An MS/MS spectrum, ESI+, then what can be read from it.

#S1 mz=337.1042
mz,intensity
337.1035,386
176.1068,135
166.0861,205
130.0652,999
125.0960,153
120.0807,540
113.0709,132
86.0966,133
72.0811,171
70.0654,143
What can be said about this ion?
Low-mass fragments fit 130.0652 C9H8N+, 120.0807 C8H10N+, 113.0709 C5H9N2O+, 86.0966 C5H12N+, 72.0811 C4H10N+, 70.0654 C4H8N+. Formula candidates: C16H21N2O2S2+ 0.12. Retention time: 77 s.

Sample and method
Organism or sample type: Mus musculus
Instrument: Q Exactive
Study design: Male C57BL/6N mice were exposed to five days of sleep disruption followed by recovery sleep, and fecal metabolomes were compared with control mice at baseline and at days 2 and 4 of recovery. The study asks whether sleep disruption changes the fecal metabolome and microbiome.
Method: C18 UHPLC, Q Exactive, positive mode
Material: feces
Strain: C57BL/6N
Data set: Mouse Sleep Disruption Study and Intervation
Keywords: Sleep Disruption
